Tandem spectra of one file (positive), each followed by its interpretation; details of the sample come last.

add_spectrum(spectrum=1, selected_ion_mz=407.2795, z="1+", data=[(145.1015,119,"C11H13+"),(159.1169,119,"C12H15+"),(245.1537,136,"C16H21O2+ loss of C8H18O3"),(335.2370,117,"C24H31O+ loss of H8O4"),(353.2478,709,"C24H33O2+ loss of 3 H2O"),(354.2514,219),(355.2635,1000),(356.2670,129),(371.2583,498,"C24H35O3+ loss of 2 H2O"),(372.2619,168)])
-> Composition C24H39O5+; not identified further. RT 4.0 min.

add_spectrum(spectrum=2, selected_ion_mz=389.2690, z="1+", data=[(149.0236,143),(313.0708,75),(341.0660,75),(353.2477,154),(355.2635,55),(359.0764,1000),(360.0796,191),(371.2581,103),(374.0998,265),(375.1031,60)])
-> Best ion formula, uncertain: C24H37O4+. RT 4.0 min.

add_spectrum(spectrum=3, selected_ion_mz=424.3058, z="1+", data=[(227.1429,177,"C16H19O+ loss of C8H23NO4"),(235.1480,294),(245.1535,302),(253.1585,289),(271.1690,442),(317.2261,244),(335.2368,525,"C24H31O+ loss of H11NO4"),(353.2473,1000,"C24H33O2+ loss of H9NO3"),(354.2506,274),(371.2578,337,"C24H35O3+ loss of 2 H2O + NH3")])
-> [M+NH4]+ of C24H38O5; best candidate, uncertain: 7-Ketodeoxycholic acid, CC(CCC(=O)O)C1CCC2C3C(=O)CC4CC(O)CCC4(C)C3CC(O)C12C. Class: Steroids and steroid derivatives. RT 4.0 min.
Structure candidates for C24H38O5 [M+NH4]+, most likely first: 7-Ketodeoxycholic acid, CC(CCC(=O)O)C1CCC2C3C(=O)CC4CC(O)CCC4(C)C3CC(O)C12C, p=67%; something else, p=33%

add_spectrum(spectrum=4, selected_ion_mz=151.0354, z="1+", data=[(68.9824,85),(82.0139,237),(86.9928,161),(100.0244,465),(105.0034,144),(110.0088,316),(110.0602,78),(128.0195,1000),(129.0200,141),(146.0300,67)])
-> Reads as magnesium adduct ion (MgC5H7N2O2+). RT 4.1 min.

add_spectrum(spectrum=5, selected_ion_mz=241.2274, z="1+", data=[(57.0704,51,"C4H9+ loss of C10H20N2O"),(61.0401,150),(69.0702,159,"C5H9+ loss of C9H20N2O"),(73.0399,820,"C2H5N2O+ loss of C12H24"),(83.0857,136,"C6H11+ loss of C8H18N2O"),(97.1013,61,"C7H13+ loss of C7H16N2O"),(109.1013,49,"C8H13+ loss of C6H16N2O"),(159.9691,59),(223.1692,49),(241.2275,1000,"C14H29N2O+ (precursor)")])
-> C14H29N2O+; most likely C14H28N2O as [M+H]+. No structure assigned. RT 4.2 min.
Structure candidates for C14H28N2O [M+H]+, most likely first: 5,5-dipentyl-1,3-diazinan-2-one, CCCCCC1(CCCCC)CNC(=O)NC1, p=8%; 4-undecylimidazolidin-2-one, CCCCCCCCCCCC1CNC(=O)N1, p=8%; something else, p=84%

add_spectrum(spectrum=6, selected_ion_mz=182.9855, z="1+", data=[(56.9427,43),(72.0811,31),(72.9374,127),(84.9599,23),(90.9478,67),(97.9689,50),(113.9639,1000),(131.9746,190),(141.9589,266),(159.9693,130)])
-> Likely inorganic or metal-containing ion. RT 4.2 min.

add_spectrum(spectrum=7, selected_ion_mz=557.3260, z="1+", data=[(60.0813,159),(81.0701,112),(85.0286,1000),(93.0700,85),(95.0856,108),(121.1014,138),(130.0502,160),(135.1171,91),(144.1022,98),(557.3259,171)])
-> Low-mass fragments fit 144.1022 C7H14NO2+, 135.1171 C10H15+, 130.0502 C5H8NO3+, 121.1014 C9H13+, 95.0856 C7H11+, 93.0700 C7H9+, 85.0286 C4H5O2+, 81.0701 C6H9+, 60.0813 C3H10N+. Formula candidates: C28H49N2O7S+ (score 0.17, explains 93%). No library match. RT 4.4 min.

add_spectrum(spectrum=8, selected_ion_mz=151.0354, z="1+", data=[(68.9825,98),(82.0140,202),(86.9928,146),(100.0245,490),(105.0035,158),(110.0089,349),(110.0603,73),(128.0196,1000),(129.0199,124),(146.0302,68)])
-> Reads as magnesium adduct ion (MgC5H7N2O2+). RT 4.5 min.

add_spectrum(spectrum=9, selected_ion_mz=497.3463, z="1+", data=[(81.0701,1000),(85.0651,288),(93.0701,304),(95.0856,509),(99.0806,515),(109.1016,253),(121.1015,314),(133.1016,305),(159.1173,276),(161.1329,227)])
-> Low-mass fragments fit 161.1329 C12H17+, 159.1173 C12H15+, 133.1016 C10H13+, 121.1015 C9H13+, 109.1016 C8H13+, 99.0806 C6H11O+, 95.0856 C7H11+, 93.0701 C7H9+, 85.0651 C5H9O+, 81.0701 C6H9+. Formula candidates: C28H49O7+ (score 0.28, explains 96%). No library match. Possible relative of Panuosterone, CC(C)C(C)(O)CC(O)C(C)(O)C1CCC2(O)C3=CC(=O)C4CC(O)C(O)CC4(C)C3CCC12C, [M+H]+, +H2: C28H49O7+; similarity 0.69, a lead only. RT 4.5 min.

add_spectrum(spectrum=10, selected_ion_mz=431.2773, z="1+", data=[(81.0701,233,"C6H9+"),(89.0598,195),(95.0856,181,"C7H11+"),(107.0857,208,"C8H11+"),(119.0858,259,"C9H11+"),(121.1017,133,"C9H13+"),(133.0652,194,"C9H9O+"),(138.0556,178),(144.0811,416),(431.2772,1000,"C24H40NaO5+ (precursor)")])
-> Best ion formula, uncertain: C24H40NaO5+. RT 4.5 min.

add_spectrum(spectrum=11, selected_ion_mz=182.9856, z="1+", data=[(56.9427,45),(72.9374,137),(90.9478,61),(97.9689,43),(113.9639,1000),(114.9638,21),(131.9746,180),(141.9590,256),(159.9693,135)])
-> Likely inorganic or metal-containing ion. RT 4.6 min.

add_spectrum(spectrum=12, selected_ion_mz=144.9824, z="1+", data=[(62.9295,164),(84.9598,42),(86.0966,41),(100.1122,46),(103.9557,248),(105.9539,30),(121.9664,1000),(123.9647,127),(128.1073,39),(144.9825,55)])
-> Likely inorganic or metal-containing ion. RT 4.7 min.

add_spectrum(spectrum=13, selected_ion_mz=269.2589, z="1+", data=[(57.0703,72,"C4H9+"),(61.0401,71),(69.0702,119,"C5H9+"),(73.0399,579,"C2H5N2O+ loss of C14H28"),(83.0857,117,"C6H11+ loss of C10H22N2O"),(91.8917,67),(97.1013,142,"C7H13+ loss of C9H20N2O"),(226.2531,278,"C15H32N+ loss of HNCO"),(227.2577,45),(269.2588,1000,"C16H33N2O+ (precursor)")])
-> C16H33N2O+; most likely C16H32N2O as [M+H]+. No structure assigned. RT 4.9 min.

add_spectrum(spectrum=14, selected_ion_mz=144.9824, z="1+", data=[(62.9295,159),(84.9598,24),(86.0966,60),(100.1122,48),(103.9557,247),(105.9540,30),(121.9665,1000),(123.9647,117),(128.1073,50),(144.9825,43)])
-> Likely inorganic or metal-containing ion. RT 4.9 min.

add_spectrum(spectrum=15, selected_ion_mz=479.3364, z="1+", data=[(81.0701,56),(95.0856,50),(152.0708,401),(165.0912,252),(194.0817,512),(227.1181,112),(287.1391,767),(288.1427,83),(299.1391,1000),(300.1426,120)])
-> Best ion formula, uncertain: C28H47O6+. A better scan would help confirm this. Much of the strong signal is not assigned to this ion. RT 4.9 min.

add_spectrum(spectrum=16, selected_ion_mz=468.3680, z="1+", data=[(69.0703,202,"C5H9+"),(81.0701,515,"C6H9+"),(85.0287,245,"C4H5O2+"),(89.0598,194),(95.0856,244,"C7H11+"),(107.0857,216,"C8H11+"),(109.1013,237,"C8H13+"),(355.2635,1000,"C24H35O2+ loss of C3H15NO3"),(356.2660,228),(396.2982,221)])
-> Best ion formula, uncertain: C27H50NO5+. RT 4.9 min.

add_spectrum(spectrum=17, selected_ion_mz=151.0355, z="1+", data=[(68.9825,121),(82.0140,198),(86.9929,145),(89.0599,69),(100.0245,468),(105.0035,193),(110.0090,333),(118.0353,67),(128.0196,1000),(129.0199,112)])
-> Reads as magnesium adduct ion (MgC5H7N2O2+). RT 4.9 min.

add_spectrum(spectrum=18, selected_ion_mz=253.2278, z="1+", data=[(69.0702,108,"C5H9+ loss of C10H20N2O"),(73.0400,127,"C2H5N2O+ loss of C13H24"),(81.0701,110,"C6H9+ loss of C9H20N2O"),(87.0443,111),(91.8907,145),(95.0856,108,"C7H11+ loss of C8H18N2O"),(109.1014,197,"C8H13+ loss of C7H16N2O"),(123.1172,130,"C9H15+ loss of C6H14N2O"),(193.1959,95,"C14H25+ loss of CH4N2O"),(253.2275,1000,"C15H29N2O+ (precursor)")])
-> Best ion formula, uncertain: C15H29N2O+. A better scan would help confirm this. RT 5.0 min.
Structure candidates, most likely first: CC(C)C=C1CCCCC1N(C)C(=O)NC(C)C as [M+H]+, p=18%; CC1(C)C2CCC(C2)C1(C)NC(=O)C[N+](C)(C)C as [M]+, p=8%; something else, p=74%

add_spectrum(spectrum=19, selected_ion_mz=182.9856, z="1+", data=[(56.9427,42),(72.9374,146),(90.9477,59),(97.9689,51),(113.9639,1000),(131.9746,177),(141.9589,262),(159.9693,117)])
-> Likely inorganic or metal-containing ion. RT 5.0 min.

add_spectrum(spectrum=20, selected_ion_mz=340.2848, z="1+", data=[(62.0605,1000,"C2H8NO+"),(71.0858,173,"C5H11+"),(81.0701,102,"C6H9+"),(95.0856,106,"C7H11+"),(99.0805,98,"C6H11O+"),(109.1014,55,"C8H13+"),(322.2742,590,"C20H36NO2+ loss of H2O"),(323.2584,54,"C20H35O3+ loss of NH3"),(323.2780,102),(340.2848,148,"C20H38NO3+ (precursor)")])
-> C20H38NO3+; most likely C20H37NO3 as [M+H]+. No structure assigned. Class: Organonitrogen compounds. RT 5.1 min.

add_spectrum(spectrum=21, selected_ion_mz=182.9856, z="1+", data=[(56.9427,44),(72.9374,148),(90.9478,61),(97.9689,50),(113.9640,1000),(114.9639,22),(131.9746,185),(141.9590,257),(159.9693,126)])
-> Likely inorganic or metal-containing ion. RT 5.2 min.

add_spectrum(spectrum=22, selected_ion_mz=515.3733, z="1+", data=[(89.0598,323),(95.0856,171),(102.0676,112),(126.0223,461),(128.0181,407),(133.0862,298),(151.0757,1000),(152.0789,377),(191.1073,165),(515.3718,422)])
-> Low-mass fragments fit 133.0862 C6H13O3+, 95.0856 C7H11+, 89.0598 C4H9O2+. Formula: undetermined. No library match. RT 5.2 min.

add_spectrum(spectrum=23, selected_ion_mz=501.3550, z="1+", data=[(81.0704,13,"C6H9+"),(89.0598,22),(90.9766,26),(249.2844,14),(337.2714,109,"C19H38NaO3+ loss of C10H12O2"),(338.2751,27),(386.6910,13),(395.2651,13),(442.0613,14),(501.3554,1000,"C29H50NaO5+ (precursor)")])
-> C29H50NaO5+; most likely C29H50O5 as [M+Na]+. No structure assigned. Another ion of the same compound would help confirm this. RT 5.3 min.

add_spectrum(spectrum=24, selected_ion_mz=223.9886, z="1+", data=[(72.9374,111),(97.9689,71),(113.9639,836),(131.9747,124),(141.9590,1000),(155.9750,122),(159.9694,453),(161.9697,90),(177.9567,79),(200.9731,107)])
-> Likely inorganic or metal-containing ion. RT 5.3 min.

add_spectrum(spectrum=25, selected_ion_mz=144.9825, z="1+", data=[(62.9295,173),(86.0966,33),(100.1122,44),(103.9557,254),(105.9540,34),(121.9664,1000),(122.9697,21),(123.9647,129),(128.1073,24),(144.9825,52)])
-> Likely inorganic or metal-containing ion. RT 5.3 min.

add_spectrum(spectrum=26, selected_ion_mz=454.3897, z="1+", data=[(95.0856,140,"C7H11+"),(109.1014,394,"C8H13+"),(127.1122,230,"C8H15O+"),(253.1952,249),(365.3206,503,"C27H41+ loss of H11NO4"),(366.3236,181),(383.3311,1000,"C27H43O+ loss of H9NO3"),(384.3347,408),(401.3424,306,"C27H45O2+ loss of 2 H2O + NH3"),(402.3449,120)])
-> Likely 5beta-cholestane-3alpha,7alpha,12alpha,26-tetrol, CC(CO)CCCC(C)C1CCC2C3C(O)CC4CC(O)CCC4(C)C3CC(O)C12C or a close isomer (C27H48O4, [M+NH4]+). Class: Steroids and steroid derivatives. RT 5.3 min.
Structure candidates for C27H48O4 [M+NH4]+, most likely first: Cholestane-3,7,12,25-tetrol, CC(CCCC(C)(C)O)C1CCC2C3C(O)CC4CC(O)CCC4(C)C3CC(O)C12C, p=11%; 5beta-cholestane-3alpha,7alpha,12alpha,26-tetrol, CC(CO)CCCC(C)C1CCC2C3C(O)CC4CC(O)CCC4(C)C3CC(O)C12C, p=8%; 5beta-cholestane-3alpha,7alpha,12alpha,24-tetrol, CC(C)C(O)CCC(C)C1CCC2C3C(O)CC4CC(O)CCC4(C)C3CC(O)C12C, p=5%; 5beta-Cholestane-3alpha,7alpha,12alpha,23-tetrol, CC(C)CC(O)CC(C)C1CCC2C3C(O)CC4CC(O)CCC4(C)C3CC(O)C12C, p=3%; something else, p=73%

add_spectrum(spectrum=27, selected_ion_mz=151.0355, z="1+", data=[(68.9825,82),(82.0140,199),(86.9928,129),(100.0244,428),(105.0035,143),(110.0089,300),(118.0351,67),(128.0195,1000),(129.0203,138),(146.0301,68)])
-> Reads as magnesium adduct ion (MgC5H7N2O2+). RT 5.3 min.

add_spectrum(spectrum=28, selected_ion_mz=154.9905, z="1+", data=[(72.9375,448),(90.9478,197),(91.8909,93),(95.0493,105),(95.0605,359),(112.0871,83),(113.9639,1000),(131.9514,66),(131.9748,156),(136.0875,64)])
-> Likely inorganic or metal-containing ion. RT 5.3 min.

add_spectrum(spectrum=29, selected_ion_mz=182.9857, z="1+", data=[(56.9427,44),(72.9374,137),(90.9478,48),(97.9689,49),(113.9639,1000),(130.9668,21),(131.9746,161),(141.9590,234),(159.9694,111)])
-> Likely inorganic or metal-containing ion. RT 5.3 min.

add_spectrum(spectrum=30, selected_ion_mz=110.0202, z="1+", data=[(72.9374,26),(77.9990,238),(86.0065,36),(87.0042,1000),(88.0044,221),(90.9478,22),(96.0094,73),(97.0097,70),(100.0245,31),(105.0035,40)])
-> Reads as magnesium adduct ion (MgC2H4N3O+). A better scan would help confirm this. RT 5.4 min.

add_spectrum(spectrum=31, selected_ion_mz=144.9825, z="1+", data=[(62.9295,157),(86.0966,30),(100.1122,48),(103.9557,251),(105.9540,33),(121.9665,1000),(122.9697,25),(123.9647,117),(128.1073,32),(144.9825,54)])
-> Likely inorganic or metal-containing ion. RT 5.5 min.

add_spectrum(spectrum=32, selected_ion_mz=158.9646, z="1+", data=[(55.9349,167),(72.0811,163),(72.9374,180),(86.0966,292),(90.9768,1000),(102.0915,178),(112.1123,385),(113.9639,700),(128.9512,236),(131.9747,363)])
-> Likely inorganic or metal-containing ion. A better scan would help confirm this. RT 5.5 min.

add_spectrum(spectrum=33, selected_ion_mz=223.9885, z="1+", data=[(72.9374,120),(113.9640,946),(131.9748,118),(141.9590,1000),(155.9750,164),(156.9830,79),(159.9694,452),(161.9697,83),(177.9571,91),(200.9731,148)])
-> Likely inorganic or metal-containing ion. RT 5.5 min.

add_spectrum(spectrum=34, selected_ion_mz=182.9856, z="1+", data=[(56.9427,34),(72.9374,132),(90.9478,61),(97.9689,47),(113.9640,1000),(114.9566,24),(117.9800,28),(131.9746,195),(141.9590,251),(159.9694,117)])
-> Likely inorganic or metal-containing ion. RT 5.5 min.

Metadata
Organism: Homo sapiens
Mass spectrometer: Q Exactive
Preparation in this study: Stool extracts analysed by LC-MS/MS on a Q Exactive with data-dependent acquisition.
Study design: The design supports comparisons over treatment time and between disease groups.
Sample: clinical group: inflammatory bowel disease; material: feces; time: week 0
Study: Untargeted Metabolomics Samples UCSD
